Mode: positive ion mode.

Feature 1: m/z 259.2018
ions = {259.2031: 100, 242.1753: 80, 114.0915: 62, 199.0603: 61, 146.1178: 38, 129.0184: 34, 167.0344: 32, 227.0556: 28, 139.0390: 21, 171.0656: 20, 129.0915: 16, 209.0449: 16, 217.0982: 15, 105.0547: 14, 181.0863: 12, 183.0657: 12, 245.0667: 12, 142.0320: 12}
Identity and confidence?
Likely formula C13H26N2O3 ([M+H]+, ion C13H27N2O3+). RT 3.5 min.

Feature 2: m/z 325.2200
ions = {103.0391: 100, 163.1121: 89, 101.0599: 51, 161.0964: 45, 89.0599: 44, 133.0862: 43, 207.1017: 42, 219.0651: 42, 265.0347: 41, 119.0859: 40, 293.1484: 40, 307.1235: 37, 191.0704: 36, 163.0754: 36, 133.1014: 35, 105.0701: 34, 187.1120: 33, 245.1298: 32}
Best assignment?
Possibly a dimer of the ion at 163.1121. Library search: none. No formula scored well. Small ions: 163.1121 C11H15O+, 133.1014 C10H13+, 119.0859 C9H11+, 105.0701 C8H9+, 103.0391 C4H7O3+, 101.0599 C5H9O2+, 89.0599 C4H9O2+. RT 4.4 min.

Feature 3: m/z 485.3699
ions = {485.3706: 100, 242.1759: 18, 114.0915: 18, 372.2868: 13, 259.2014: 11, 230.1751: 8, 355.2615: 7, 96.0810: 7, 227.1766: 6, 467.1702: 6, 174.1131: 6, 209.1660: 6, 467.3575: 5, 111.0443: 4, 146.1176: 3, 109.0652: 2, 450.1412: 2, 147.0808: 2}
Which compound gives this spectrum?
Tentative composition C25H49N4O5+. (p = 0.59). RT 4.8 min.
Fragment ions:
  96.0810 = C6H10N+
  109.0652 = C7H9O+
  111.0443 = C6H7O2+
  114.0915 = C6H12NO+
  146.1176 = C7H16NO2+
  147.0808 = C10H11O+
  174.1131 = C8H16NO3+
  209.1660 = C12H21N2O+
  227.1766 = C12H23N2O2+
  230.1751 = C12H24NO3+
  242.1759 = C13H24NO3+
  259.2014 = C13H27N2O3+
  355.2615 = C22H33N3O+•
  372.2868 = C19H38N3O4+
  485.3706 = precursor

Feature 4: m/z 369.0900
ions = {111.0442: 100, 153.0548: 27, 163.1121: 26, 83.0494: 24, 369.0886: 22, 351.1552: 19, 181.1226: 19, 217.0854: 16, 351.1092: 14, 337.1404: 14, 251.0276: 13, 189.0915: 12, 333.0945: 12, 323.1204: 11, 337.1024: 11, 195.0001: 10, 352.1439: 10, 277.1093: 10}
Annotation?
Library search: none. No formula scored well. Small ions: 163.1121 C11H15O+, 153.0548 C8H9O3+, 111.0442 C6H7O2+, 83.0494 C5H7O+. RT 3.3 min.

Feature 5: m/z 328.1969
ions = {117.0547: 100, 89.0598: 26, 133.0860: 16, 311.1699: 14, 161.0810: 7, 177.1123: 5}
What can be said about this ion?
[M+NH4]+ of C13H26O8, probably COC(=O)COCCOCCOCCOCCOCCO. Class: Carboxylic acids and derivatives. (p = 0.73). RT 3.7 min.
Fragment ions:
  89.0598 = C4H9O2+
  117.0547 = C5H9O3+
  133.0860 = C6H13O3+
  161.0810 = C7H13O4+
  177.1123 = C8H17O4+
  311.1699 = C13H27O8+
Candidates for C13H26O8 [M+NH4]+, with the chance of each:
  COC(=O)COCCOCCOCCOCCOCCO 73%
  other 27%

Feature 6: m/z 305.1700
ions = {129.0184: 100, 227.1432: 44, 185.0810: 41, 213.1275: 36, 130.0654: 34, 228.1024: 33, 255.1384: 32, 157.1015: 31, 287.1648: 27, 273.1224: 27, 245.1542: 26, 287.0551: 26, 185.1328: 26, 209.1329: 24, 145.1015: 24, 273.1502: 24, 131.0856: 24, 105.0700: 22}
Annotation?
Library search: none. No formula scored well. Small ions: 157.1015 C12H13+, 130.0654 C9H8N+, 129.0184 C5H5O4+, 105.0700 C8H9+. RT 5.3 min.

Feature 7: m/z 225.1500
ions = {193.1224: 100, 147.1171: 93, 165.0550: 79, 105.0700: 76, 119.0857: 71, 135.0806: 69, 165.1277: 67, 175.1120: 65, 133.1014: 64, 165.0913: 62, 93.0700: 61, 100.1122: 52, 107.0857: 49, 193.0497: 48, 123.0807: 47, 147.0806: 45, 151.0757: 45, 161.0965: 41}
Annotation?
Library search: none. No formula scored well. Precursor loses C2H4O2 to 165.1277. Small ions: 165.1277 C11H17O+, 165.0913 C10H13O2+, 151.0757 C9H11O2+, 147.1171 C11H15+, 135.0806 C9H11O+, 133.1014 C10H13+, 123.0807 C8H11O+, 119.0857 C9H11+, 107.0857 C8H11+, 105.0700 C8H9+, 93.0700 C7H9+. RT 4.3 min.

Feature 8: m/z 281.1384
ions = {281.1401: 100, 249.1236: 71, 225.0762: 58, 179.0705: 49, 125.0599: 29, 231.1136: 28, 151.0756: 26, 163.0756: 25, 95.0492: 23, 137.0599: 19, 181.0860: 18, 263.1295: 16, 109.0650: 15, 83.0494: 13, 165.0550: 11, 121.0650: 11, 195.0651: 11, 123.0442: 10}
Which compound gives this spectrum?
Likely formula C15H20O5 ([M+H]+, ion C15H21O5+). (p = 0.89). RT 3.7 min.
Fragment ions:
  83.0494 = C5H7O+
  95.0492 = C6H7O+
  109.0650 = C7H9O+
  121.0650 = C8H9O+
  123.0442 = C7H7O2+
  125.0599 = C7H9O2+
  137.0599 = C8H9O2+
  151.0756 = C9H11O2+
  163.0756 = C10H11O2+
  165.0550 = C9H9O3+
  179.0705 = C10H11O3+
  181.0860 = C10H13O3+
  195.0651 = C10H11O4+
  225.0762 = C11H13O5+
  281.1401 = precursor

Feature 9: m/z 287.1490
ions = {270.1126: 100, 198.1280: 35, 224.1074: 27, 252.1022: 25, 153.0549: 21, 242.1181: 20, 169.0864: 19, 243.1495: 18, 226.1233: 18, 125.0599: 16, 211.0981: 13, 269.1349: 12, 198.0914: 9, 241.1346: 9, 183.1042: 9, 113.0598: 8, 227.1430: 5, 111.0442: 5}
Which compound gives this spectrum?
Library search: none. No formula scored well. Small ions: 169.0864 C9H13O3+, 153.0549 C8H9O3+, 125.0599 C7H9O2+, 113.0598 C6H9O2+. RT 4.2 min.

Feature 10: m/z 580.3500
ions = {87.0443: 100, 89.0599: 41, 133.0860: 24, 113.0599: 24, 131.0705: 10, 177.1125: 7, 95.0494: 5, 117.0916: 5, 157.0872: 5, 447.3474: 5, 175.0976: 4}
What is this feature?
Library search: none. No formula scored well. Small ions: 133.0860 C6H13O3+, 131.0705 C6H11O3+, 113.0599 C6H9O2+, 95.0494 C6H7O+, 89.0599 C4H9O2+, 87.0443 C4H7O2+. RT 4.2 min.

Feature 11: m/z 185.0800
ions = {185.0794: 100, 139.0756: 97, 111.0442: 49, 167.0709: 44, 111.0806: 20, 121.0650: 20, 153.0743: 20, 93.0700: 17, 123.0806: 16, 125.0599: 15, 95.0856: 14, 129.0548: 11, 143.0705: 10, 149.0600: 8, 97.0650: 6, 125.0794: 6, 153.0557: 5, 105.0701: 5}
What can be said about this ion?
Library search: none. No formula scored well. Precursor loses CH2O2 to 139.0756, C2H4O2 to 125.0599, CH2O2 + H2O to 121.0650, C2H2O3 to 111.0806. Small ions: 167.0709 C9H11O3+, 143.0705 C7H11O3+, 139.0756 C8H11O2+, 129.0548 C6H9O3+, 125.0599 C7H9O2+, 123.0806 C8H11O+, 121.0650 C8H9O+, 111.0806 C7H11O+, 111.0442 C6H7O2+, 105.0701 C8H9+, 97.0650 C6H9O+, 95.0856 C7H11+, 93.0700 C7H9+. RT 3.7 min.

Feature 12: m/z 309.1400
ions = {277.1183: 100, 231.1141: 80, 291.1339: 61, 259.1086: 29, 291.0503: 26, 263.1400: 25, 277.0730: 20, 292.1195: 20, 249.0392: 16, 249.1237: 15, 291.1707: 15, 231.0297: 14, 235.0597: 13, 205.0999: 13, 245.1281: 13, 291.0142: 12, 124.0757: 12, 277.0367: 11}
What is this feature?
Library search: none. No formula scored well. RT 3.4 min.

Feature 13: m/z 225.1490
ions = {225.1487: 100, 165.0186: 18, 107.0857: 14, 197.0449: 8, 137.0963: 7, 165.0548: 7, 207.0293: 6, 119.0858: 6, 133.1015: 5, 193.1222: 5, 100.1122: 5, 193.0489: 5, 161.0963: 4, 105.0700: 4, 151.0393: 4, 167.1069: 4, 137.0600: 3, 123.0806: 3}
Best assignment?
Likely formula C13H20O3 ([M+H]+, ion C13H21O3+). (p = 0.83). RT 3.9 min.
Fragment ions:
  105.0700 = C8H9+
  107.0857 = C8H11+
  119.0858 = C9H11+
  123.0806 = C8H11O+
  133.1015 = C10H13+
  137.0600 = C8H9O2+
  137.0963 = C9H13O+
  161.0963 = C11H13O+
  167.1069 = C10H15O2+
  193.1222 = C12H17O2+
  225.1487 = precursor

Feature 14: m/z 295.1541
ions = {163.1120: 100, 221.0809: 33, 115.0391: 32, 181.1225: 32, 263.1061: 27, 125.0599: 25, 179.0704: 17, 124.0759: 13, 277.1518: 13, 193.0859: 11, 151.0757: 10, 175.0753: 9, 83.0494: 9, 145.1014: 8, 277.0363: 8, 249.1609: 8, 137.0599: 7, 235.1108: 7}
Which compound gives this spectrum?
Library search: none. Candidate ion formulas, none certain: C16H23O5+ 0.30. Precursor loses C5H8O4 to 163.1120. Small ions: 163.1120 C11H15O+, 151.0757 C9H11O2+, 137.0599 C8H9O2+, 125.0599 C7H9O2+, 124.0759 C7H10NO+, 115.0391 C5H7O3+, 83.0494 C5H7O+. RT 3.9 min.

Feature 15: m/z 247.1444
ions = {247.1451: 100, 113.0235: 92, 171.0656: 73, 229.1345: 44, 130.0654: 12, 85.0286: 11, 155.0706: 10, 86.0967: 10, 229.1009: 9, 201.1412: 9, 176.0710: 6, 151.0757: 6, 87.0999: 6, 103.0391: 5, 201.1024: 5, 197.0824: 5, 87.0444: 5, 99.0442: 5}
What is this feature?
Ion formula C14H19N2O2+; adduct and structure open. A better scan would help confirm this. RT 3.7 min.

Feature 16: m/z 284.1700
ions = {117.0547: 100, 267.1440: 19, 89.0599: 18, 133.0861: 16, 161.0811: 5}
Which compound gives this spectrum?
[M+NH4]+ of C11H22O7; best candidate, uncertain: COC(=O)COCCOCCOCCOCCO. Class: Carboxylic acids and derivatives. (p = 0.69). RT 3.3 min.
Fragment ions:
  89.0599 = C4H9O2+
  117.0547 = C5H9O3+
  133.0861 = C6H13O3+
  267.1440 = C11H23O7+
Candidates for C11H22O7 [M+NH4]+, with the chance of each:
  COC(=O)COCCOCCOCCOCCO 69%
  other 31%

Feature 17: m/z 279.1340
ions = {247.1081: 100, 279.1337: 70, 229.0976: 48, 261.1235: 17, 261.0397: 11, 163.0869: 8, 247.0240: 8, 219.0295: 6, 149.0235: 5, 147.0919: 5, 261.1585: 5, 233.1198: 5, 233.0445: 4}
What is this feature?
Ion formula C14H19N2O4+; adduct and structure open. A better scan would help confirm this. (p = 0.94). RT 3.5 min.
Fragment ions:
  147.0919 = C9H11N2+
  149.0235 = C8H5O3+
  163.0869 = C9H11N2O+
  229.0976 = C13H13N2O2+
  247.1081 = C13H15N2O3+
  261.1235 = C14H17N2O3+
  279.1337 = precursor

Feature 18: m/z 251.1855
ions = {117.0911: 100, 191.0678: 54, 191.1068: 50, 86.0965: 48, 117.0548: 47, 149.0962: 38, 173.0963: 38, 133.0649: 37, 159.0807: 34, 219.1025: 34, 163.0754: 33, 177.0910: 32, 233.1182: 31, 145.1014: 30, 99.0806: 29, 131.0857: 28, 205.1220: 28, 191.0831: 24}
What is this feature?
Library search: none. No formula scored well. Small ions: 117.0911 C6H13O2+, 86.0965 C5H12N+. RT 4.7 min.

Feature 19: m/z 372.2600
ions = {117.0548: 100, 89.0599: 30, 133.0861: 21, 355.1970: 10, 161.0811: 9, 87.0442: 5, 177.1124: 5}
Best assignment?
Likely formula C16H34O8 ([M+NH4]+, ion C16H38NO8+). (p = 0.89). RT 4.0 min.
Fragment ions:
  87.0442 = C4H7O2+
  89.0599 = C4H9O2+
  117.0548 = C5H9O3+
  133.0861 = C6H13O3+
  161.0811 = C7H13O4+
  177.1124 = C8H17O4+

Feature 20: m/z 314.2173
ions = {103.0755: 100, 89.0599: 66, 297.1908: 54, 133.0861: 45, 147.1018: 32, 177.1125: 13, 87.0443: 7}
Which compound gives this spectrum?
[M+NH4]+ of C13H28O7, probably hexaethylene glycol monomethyl ether, COCCOCCOCCOCCOCCOCCO. Class: Organooxygen compounds. (p = 0.80). RT 3.7 min.
Fragment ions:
  87.0443 = C4H7O2+
  89.0599 = C4H9O2+
  103.0755 = C5H11O2+
  133.0861 = C6H13O3+
  147.1018 = C7H15O3+
  297.1908 = C13H29O7+
Candidates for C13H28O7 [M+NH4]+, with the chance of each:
  hexaethylene glycol monomethyl ether, COCCOCCOCCOCCOCCOCCO 80%
  other 20%

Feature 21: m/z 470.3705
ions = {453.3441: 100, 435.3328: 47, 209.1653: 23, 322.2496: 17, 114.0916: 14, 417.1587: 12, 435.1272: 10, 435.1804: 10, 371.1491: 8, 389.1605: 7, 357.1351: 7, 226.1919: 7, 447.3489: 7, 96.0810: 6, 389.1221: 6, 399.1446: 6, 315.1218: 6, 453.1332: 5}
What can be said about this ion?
[M+NH4]+ of C24H44N4O4; a weak lead is O=C1CCCCCNC(=O)CCCCCNC(=O)CCCCCNC(=O)CCCCCN1 or something close to it. (p = 0.50). RT 4.4 min.
Fragment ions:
  96.0810 = C6H10N+
  114.0916 = C6H12NO+
  209.1653 = C12H21N2O+
  226.1919 = C12H24N3O+
  322.2496 = C18H32N3O2+
  435.3328 = C24H43N4O3+
  453.3441 = C24H45N4O4+
Candidates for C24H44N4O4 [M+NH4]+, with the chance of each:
  O=C1CCCCCNC(=O)CCCCCNC(=O)CCCCCNC(=O)CCCCCN1 27%
  other 73%

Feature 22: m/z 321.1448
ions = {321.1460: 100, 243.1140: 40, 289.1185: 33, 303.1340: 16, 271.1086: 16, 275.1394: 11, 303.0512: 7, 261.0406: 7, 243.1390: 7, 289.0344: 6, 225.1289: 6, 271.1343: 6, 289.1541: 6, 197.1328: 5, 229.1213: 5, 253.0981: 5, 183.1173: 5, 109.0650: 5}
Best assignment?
Tentative composition C16H21N2O5+. (p = 0.80). RT 3.4 min.
Fragment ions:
  109.0650 = C7H9O+
  183.1173 = C14H15+
  197.1328 = C15H17+
  243.1140 = C14H15N2O2+
  253.0981 = C15H13N2O2+
  271.1086 = C15H15N2O3+
  275.1394 = C15H19N2O3+
  289.1185 = C15H17N2O4+
  303.1340 = C16H19N2O4+
  321.1460 = precursor

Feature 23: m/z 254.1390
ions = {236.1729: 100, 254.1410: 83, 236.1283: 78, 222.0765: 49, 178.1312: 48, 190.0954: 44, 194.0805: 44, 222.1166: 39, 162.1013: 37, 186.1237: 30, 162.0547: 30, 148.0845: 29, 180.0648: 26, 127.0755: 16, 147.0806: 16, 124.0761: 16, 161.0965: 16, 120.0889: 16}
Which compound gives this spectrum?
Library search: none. No formula scored well. Precursor loses H2O to 236.1283. Small ions: 127.0755 C7H11O2+, 124.0761 C7H10NO+. RT 5.4 min.

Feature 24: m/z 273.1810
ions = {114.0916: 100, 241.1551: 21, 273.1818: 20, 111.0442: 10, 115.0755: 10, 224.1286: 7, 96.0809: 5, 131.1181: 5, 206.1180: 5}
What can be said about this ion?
Likely formula C13H24N2O4 ([M+H]+, ion C13H25N2O4+). Class: Fatty Acyls. (p = 0.99). RT 3.9 min.
Fragment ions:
  96.0809 = C6H10N+
  111.0442 = C6H7O2+
  114.0916 = C6H12NO+
  115.0755 = C6H11O2+
  131.1181 = C6H15N2O+
  206.1180 = C12H16NO2+
  224.1286 = C12H18NO3+
  241.1551 = C12H21N2O3+
  273.1818 = precursor
Candidates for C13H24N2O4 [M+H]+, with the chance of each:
  NC(=O)CCCCCNC(=O)CCCCCC(=O)O (in silico) 7%
  COC(=O)CCCCC(=O)NCCCCCC(N)=O (in silico) 5%
  other 88%

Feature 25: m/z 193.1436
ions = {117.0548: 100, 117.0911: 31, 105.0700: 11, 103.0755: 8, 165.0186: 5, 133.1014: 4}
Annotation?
Tentative composition C9H21O4+. Much of the strong signal is not assigned to this ion. RT 3.3 min.

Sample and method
Source given for the study: environmental samples
MS platform: Q Exactive
Sample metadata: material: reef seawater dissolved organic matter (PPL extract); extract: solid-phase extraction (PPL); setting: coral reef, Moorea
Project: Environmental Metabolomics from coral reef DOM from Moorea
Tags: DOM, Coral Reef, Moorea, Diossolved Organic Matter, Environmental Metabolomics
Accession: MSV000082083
